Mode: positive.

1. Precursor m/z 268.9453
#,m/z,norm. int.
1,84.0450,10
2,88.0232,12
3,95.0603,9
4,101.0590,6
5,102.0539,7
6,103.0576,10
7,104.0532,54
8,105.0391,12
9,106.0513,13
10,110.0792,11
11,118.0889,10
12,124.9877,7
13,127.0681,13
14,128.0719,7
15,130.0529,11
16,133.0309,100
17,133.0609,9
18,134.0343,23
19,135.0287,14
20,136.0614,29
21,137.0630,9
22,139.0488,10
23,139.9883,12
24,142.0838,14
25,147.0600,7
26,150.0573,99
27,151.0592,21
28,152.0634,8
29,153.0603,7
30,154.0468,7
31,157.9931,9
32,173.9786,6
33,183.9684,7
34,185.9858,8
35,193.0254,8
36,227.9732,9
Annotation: No formula scored well. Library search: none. Elutes at 24 s.

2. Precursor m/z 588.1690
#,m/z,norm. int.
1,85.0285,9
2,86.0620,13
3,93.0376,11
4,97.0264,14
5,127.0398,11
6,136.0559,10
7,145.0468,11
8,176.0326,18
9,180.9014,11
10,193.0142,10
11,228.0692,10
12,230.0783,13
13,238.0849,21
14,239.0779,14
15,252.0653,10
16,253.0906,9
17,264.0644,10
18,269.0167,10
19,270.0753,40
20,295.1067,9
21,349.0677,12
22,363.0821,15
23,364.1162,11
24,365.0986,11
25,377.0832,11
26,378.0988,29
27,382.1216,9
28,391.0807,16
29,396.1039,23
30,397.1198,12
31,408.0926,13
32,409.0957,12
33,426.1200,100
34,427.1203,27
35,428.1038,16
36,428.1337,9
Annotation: Precursor loses C12H20O10 to 264.0644. Small ions: 85.0285 C4H5O2+. No formula scored well. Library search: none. Elutes at 66 s.

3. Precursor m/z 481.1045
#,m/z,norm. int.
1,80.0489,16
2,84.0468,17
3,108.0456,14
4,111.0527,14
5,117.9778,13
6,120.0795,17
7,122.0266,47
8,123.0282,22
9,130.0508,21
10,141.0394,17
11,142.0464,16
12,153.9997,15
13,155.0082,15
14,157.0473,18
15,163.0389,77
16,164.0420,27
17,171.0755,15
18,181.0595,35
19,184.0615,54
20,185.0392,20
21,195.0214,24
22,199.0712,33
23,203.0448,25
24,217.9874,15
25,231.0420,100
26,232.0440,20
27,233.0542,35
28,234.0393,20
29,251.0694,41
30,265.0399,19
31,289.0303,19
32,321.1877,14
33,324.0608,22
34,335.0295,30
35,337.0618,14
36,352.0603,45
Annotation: Precursor loses C5H7NO3 to 352.0603. Small ions: 171.0755 C7H11N2O3+, 80.0489 C5H6N+. No formula scored well. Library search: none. Elutes at 79 s.

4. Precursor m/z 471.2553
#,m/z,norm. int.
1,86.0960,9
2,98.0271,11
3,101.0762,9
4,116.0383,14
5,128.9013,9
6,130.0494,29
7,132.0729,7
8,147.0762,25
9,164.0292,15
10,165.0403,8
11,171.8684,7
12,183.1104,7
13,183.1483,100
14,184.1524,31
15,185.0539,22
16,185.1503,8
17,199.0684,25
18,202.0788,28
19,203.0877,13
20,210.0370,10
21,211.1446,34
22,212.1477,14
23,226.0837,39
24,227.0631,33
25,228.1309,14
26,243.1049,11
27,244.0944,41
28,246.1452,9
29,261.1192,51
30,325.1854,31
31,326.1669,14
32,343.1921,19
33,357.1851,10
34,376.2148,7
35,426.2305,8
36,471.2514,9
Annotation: Small ions: 147.0762 C5H11N2O3+, 130.0494 C5H8NO3+, 86.0960 C5H12N+. No formula scored well. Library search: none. Elutes at 89 s.

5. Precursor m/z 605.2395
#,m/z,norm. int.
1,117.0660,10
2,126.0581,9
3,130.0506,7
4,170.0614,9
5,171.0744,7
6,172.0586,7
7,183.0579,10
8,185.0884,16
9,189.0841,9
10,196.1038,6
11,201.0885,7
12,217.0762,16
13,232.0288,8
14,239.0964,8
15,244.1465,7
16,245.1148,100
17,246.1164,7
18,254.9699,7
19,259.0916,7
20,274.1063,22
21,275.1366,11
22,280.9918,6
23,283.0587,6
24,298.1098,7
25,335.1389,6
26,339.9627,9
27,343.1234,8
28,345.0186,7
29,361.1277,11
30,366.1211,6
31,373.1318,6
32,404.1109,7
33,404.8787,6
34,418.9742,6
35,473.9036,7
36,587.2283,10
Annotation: Precursor loses H2O to 587.2283. Small ions: 130.0506 C5H8NO3+. No formula scored well. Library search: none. Elutes at 100 s.

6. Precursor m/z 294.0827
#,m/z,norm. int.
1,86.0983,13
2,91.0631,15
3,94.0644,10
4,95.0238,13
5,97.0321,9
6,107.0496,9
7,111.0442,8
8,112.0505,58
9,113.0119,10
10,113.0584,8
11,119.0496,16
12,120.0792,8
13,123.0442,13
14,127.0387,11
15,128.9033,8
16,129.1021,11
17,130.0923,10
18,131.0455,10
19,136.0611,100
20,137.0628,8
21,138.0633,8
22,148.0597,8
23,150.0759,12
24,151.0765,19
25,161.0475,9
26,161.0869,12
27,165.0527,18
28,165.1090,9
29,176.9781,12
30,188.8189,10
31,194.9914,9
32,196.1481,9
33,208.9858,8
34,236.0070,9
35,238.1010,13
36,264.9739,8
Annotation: Small ions: 95.0238 C4H3N2O+, 94.0644 C6H8N+. Formula candidates: C11H12N5O5+ 0.24. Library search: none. Elutes at 225 s.

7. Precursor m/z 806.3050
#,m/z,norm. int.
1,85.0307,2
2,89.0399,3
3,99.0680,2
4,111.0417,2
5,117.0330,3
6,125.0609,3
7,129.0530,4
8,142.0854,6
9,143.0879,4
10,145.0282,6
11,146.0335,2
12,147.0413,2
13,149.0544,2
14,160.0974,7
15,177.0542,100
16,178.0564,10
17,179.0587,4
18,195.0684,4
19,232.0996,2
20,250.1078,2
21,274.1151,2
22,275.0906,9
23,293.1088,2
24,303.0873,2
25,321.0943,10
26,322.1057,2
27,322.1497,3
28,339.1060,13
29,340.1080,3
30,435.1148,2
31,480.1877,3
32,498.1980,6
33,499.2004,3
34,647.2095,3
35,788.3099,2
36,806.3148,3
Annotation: Tentative composition C35H52NO20+. Elutes at 259 s.
Assigned peaks: 142.0854 C7H12NO2+; 145.0282 C9H5O2+; 160.0974 C7H14NO3+; 177.0542 C10H9O3+; 275.0906 C15H15O5+; 339.1060 C16H19O8+; 498.1980 C23H32NO11+; 806.3148 precursor

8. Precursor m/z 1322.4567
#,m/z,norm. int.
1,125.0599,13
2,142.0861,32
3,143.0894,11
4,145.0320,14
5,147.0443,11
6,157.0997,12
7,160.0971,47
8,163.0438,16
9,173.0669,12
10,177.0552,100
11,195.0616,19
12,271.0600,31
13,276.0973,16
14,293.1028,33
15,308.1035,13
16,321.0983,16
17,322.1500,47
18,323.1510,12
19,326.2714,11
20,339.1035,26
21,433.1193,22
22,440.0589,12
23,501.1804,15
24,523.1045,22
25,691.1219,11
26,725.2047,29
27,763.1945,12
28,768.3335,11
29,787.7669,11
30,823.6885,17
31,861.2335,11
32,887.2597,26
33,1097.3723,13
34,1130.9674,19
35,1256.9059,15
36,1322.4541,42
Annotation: Small ions: 160.0971 C7H14NO3+, 125.0599 C7H9O2+. No formula scored well. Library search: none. Elutes at 282 s.

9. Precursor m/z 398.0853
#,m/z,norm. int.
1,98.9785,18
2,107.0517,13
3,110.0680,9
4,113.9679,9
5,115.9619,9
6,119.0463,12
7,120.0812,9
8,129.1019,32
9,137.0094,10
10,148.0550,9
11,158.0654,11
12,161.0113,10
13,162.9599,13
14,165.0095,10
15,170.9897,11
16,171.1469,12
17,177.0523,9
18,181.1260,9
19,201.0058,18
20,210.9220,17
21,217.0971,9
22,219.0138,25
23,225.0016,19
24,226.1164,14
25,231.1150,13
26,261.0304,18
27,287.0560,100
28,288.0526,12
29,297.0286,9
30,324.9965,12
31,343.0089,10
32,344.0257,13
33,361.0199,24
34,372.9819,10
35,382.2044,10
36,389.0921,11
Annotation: Small ions: 120.0812 C8H10N+. No formula scored well. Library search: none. Elutes at 290 s.

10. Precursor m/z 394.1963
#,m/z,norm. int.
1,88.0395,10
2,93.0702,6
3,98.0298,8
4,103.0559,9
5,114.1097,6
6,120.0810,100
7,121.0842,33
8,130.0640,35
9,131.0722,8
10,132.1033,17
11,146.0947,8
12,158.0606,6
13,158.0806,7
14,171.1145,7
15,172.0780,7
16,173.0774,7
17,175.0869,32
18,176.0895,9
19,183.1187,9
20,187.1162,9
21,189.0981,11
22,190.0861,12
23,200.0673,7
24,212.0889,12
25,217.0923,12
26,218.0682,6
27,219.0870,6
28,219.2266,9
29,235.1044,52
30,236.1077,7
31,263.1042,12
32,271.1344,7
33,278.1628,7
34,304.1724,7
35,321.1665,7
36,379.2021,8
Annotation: Ion C19H28N3O6+, likely [M+H]+ of C19H27N3O6; structure open. Elutes at 303 s.
Assigned peaks: 88.0395 C3H6NO2+; 93.0702 C7H9+; 120.0810 C8H10N+; 130.0640 C9H8N+; 158.0606 C10H8NO+; 158.0806 C7H12NO3+; 175.0869 C10H11N2O+; 190.0861 C11H12NO2+; 219.0870 C9H15O6+; 263.1042 C16H13N3O+•
Structure candidates for C19H27N3O6 [M+H]+, most likely first: Asp-Phe-Ile, CCC(C)C(NC(=O)C(Cc1ccccc1)NC(=O)C(N)CC(=O)O)C(=O)O (0.15); Phe-Asp-Ile, CCC(C)C(NC(=O)C(CC(=O)O)NC(=O)C(N)Cc1ccccc1)C(=O)O (0.11); Phe-Asp-Leu, CC(C)CC(NC(=O)C(CC(=O)O)NC(=O)C(N)Cc1ccccc1)C(=O)O (0.07); not listed (0.67)

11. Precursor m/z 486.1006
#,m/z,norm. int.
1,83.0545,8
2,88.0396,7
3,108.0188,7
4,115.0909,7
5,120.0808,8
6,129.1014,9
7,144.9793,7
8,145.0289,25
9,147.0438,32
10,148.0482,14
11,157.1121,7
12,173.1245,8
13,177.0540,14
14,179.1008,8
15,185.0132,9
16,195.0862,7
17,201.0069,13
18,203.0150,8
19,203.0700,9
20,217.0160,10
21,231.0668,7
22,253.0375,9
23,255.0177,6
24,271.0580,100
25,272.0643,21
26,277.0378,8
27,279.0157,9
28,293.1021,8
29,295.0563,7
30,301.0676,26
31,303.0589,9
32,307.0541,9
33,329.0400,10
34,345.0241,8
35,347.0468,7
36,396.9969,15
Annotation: Small ions: 120.0808 C8H10N+, 108.0188 C4H2N3O+, 88.0396 C3H6NO2+. No formula scored well. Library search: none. Elutes at 304 s.

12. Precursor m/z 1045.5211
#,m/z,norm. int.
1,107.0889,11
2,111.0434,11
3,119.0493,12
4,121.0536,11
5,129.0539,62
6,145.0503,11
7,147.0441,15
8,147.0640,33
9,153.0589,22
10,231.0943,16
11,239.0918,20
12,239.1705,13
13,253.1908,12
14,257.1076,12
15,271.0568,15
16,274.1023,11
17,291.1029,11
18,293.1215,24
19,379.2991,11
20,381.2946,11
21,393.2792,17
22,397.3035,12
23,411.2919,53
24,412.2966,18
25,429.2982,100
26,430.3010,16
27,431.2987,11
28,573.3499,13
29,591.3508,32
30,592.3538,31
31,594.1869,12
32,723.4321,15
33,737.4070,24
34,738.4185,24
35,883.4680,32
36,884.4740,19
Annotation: Ion C51H81O22+, likely [M+H]+ of C51H80O22; structure open. Class: Steroids and steroid derivatives. Elutes at 334 s.
Assigned peaks: 111.0434 C6H7O2+; 119.0493 C8H7O+; 129.0539 C6H9O3+; 147.0441 C9H7O2+; 147.0640 C6H11O4+; 239.0918 C12H15O5+; 293.1215 C12H21O8+; 379.2991 C27H39O+; 393.2792 C27H37O2+; 429.2982 C27H41O4+; 431.2987 C23H43O7+; 591.3508 C33H51O9+; 737.4070 C39H61O13+; 883.4680 C45H71O17+; 884.4740 C45H72O17+•

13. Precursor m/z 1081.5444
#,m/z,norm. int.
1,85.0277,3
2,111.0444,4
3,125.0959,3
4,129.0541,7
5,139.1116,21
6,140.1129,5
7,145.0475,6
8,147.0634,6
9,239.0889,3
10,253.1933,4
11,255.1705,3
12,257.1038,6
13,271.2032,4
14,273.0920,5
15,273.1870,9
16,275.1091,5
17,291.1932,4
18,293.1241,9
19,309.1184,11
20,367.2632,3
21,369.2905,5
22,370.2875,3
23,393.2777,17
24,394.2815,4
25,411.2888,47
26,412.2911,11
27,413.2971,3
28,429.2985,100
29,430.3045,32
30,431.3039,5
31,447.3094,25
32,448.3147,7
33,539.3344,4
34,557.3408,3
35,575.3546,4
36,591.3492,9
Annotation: Ion C51H85O24+, likely [M+H]+ of C51H84O24; structure open. Class: Steroids and steroid derivatives. Elutes at 338 s.
Assigned peaks: 129.0541 C6H9O3+; 139.1116 C9H15O+; 273.0920 C19H13O2+; 293.1241 C12H21O8+; 309.1184 C12H21O9+; 393.2777 C27H37O2+; 411.2888 C27H39O3+; 429.2985 C27H41O4+; 447.3094 C27H43O5+
Structure candidates for C51H84O24 [M+H]+, most likely first: CC(CCC(=O)C(C)C1C(=O)CC2C3CC(O)C4(O)CC(OC5OC(CO)C(OC6OC(C)C(O)C(O)C6O)C(O)C5OC5OC(C)C(O)C(O)C5O)CCC4(C)C3CCC21C)COC1OC(CO)C(O)C(O)C1O (0.28); not listed (0.72)

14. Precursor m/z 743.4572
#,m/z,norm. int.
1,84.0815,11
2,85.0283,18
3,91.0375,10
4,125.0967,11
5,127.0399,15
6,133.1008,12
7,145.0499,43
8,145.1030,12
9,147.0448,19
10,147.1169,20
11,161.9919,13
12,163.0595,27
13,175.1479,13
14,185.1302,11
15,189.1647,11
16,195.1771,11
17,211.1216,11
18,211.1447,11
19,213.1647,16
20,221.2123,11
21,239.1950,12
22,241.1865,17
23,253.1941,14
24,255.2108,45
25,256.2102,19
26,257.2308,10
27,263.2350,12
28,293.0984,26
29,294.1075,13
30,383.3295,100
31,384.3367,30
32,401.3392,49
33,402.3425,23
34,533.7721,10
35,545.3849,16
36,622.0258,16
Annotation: Small ions: 147.1169 C11H15+, 133.1008 C10H13+, 125.0967 C8H13O+, 85.0283 C4H5O2+, 84.0815 C5H10N+. No formula scored well. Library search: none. Elutes at 343 s.

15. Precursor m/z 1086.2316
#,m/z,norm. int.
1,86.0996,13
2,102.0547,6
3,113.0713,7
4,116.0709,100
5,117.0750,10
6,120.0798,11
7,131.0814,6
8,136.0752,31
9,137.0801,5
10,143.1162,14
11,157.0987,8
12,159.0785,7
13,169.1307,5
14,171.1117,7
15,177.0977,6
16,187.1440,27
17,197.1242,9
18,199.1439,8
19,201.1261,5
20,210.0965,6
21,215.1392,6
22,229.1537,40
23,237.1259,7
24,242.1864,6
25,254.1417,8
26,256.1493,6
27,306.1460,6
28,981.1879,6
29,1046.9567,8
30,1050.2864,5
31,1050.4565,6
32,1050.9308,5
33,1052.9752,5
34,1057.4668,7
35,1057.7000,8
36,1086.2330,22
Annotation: Small ions: 120.0798 C8H10N+, 116.0709 C5H10NO2+, 113.0713 C5H9N2O+, 102.0547 C4H8NO2+. No formula scored well. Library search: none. Elutes at 391 s.

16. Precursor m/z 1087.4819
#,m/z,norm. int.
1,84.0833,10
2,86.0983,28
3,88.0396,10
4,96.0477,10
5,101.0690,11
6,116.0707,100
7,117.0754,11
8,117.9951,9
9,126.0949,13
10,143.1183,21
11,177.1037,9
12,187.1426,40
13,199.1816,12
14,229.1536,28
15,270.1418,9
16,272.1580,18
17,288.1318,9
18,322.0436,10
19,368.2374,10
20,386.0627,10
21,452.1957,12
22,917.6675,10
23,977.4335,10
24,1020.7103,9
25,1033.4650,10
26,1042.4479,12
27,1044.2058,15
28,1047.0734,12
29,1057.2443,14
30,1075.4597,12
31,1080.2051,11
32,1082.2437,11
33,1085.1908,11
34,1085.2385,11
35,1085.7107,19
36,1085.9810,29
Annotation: Small ions: 143.1183 C7H15N2O+, 116.0707 C5H10NO2+, 88.0396 C3H6NO2+. No formula scored well. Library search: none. Elutes at 392 s.

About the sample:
Species: Solanum tuberosum
Acquired on: maXis Impact
Treatment: raw (unprocessed)
Flesh color: Red
Material: potato tuber
Strain: All Red
Method: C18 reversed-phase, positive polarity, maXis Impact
Project: Potato Metabolites - C18-LC-MS/MS - Positive Polarity
Keywords: Potato metabolites
